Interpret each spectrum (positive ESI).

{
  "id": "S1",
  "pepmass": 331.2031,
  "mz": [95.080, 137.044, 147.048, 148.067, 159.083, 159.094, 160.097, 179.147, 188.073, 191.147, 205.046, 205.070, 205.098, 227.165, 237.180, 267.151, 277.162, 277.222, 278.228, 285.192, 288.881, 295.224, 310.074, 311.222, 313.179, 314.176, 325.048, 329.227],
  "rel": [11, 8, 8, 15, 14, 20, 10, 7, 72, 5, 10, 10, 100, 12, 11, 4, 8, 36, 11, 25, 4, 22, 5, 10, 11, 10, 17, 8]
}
Ion formula probably C19H27N2O3+. Some main peaks are unassigned, so the spectrum may be mixed. It comes off at 296 s.

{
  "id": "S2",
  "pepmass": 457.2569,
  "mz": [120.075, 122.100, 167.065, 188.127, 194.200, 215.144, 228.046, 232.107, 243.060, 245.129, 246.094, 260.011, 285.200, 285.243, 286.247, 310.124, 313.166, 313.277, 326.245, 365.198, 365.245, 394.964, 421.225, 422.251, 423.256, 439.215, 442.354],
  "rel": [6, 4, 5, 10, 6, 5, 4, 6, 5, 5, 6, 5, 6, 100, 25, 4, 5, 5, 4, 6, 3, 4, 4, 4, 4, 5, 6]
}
Likely the lipid LPG 14:0 (C20H41O9P, [M+H]+). Confidence 0.79. It comes off at 321 s.
Assigned peaks: m/z 215.144 C15H19O+ | m/z 243.060 C7H16O7P+ | m/z 245.129 C12H22O3P+ | m/z 285.243 C17H33O3+ | m/z 313.277 C19H37O3+

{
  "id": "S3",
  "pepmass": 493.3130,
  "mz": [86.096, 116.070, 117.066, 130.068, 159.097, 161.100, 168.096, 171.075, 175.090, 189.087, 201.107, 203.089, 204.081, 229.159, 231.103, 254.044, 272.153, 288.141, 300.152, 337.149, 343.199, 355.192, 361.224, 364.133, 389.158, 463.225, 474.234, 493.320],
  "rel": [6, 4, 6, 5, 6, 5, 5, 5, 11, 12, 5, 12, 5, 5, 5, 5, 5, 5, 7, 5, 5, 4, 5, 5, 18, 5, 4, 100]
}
By mass alone: 116.070 C5H10NO2+, 86.096 C5H12N+. No formula scored well. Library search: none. It comes off at 365 s.

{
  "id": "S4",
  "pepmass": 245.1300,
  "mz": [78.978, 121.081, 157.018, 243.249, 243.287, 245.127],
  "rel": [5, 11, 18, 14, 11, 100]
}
Ion formula probably C14H17N2O2+. This scan alone may not settle the call. It comes off at 391 s.

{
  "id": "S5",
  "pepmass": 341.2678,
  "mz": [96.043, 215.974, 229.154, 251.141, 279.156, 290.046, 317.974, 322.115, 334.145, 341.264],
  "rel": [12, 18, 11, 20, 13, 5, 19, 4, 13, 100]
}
Ion formula probably C20H37O4+. This ion alone may not settle the call. It comes off at 402 s.

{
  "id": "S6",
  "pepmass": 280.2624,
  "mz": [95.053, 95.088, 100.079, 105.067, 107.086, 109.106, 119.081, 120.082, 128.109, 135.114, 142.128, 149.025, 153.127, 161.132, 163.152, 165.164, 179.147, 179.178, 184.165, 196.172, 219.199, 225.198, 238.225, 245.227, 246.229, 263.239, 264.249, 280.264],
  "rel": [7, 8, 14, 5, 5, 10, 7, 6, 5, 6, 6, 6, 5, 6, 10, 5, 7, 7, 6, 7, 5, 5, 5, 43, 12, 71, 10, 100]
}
Ion formula probably C18H34NO+. Confidence 0.86. It comes off at 408 s.
Assigned peaks: m/z 107.086 C8H11+ | m/z 120.082 C8H10N+ | m/z 153.127 C10H17O+ | m/z 165.164 C12H21+ | m/z 179.178 C13H23+ | m/z 196.172 C12H22NO+ | m/z 245.227 C18H29+ | m/z 263.239 C18H31O+ | m/z 280.264 C18H34NO+ precursor

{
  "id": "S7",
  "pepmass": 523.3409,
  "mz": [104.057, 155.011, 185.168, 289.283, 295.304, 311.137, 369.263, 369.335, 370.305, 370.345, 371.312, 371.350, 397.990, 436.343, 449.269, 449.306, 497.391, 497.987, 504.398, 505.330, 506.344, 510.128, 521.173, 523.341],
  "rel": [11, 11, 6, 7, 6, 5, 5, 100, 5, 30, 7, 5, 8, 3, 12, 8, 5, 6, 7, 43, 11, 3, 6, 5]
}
Ion formula probably C26H52O8P+. This ion alone may not settle the call. Confidence 0.64. It comes off at 458 s.
Assigned peaks: m/z 155.011 C3H8O5P+ | m/z 369.263 C21H37O5+ | m/z 369.335 C23H45O3+ | m/z 371.312 C22H43O4+ | m/z 449.269 C22H42O7P+ | m/z 505.330 C26H50O7P+ | m/z 523.341 C26H52O8P+ precursor

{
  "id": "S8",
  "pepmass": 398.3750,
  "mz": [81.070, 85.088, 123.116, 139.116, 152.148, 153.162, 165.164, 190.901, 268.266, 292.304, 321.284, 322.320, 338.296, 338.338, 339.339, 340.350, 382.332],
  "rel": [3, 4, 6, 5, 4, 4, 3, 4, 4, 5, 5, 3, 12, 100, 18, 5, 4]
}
Tentative formulas, best first: C23H48N3O2+, score 0.08. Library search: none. It comes off at 507 s.

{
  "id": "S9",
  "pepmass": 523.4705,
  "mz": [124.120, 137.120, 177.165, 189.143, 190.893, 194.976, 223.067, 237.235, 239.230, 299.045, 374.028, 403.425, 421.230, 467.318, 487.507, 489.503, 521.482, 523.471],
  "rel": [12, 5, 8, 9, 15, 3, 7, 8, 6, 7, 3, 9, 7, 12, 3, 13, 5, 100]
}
Composition C33H63O4+; not identified further. This ion alone may not settle the call. It comes off at 535 s.

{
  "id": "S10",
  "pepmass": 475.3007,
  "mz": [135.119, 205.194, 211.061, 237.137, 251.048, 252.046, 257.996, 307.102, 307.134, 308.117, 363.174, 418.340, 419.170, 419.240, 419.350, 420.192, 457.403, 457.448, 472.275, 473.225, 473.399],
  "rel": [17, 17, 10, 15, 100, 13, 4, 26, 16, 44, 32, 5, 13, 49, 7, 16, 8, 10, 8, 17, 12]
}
Ion formula probably C28H44O4P+. This scan alone may not settle the call. It comes off at 544 s.

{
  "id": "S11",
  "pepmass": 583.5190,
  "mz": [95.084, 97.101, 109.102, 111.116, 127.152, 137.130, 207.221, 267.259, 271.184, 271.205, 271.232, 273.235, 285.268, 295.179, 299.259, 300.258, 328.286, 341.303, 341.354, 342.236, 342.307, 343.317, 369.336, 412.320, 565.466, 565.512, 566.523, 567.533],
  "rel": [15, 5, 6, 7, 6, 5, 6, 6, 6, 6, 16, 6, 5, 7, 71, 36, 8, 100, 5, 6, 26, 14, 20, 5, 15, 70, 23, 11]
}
Losses from the precursor: H2O to 565.512. By mass alone: 111.116 C8H15+, 109.102 C8H13+, 97.101 C7H13+. Tentative formulas, best first: C36H72O3P+, score 0.13. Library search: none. It comes off at 575 s.

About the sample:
Species: Staphylococcus capitis
MS platform: maXis
Preparation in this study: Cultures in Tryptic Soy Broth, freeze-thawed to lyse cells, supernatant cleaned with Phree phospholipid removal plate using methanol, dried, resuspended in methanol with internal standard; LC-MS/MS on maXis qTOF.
Run details: extract: methanol; material: bacterial culture supernatant extract; setting: healthy human skin isolate; medium: Tryptic Soy Broth
Study: Staphylococcus healthy skin isolates
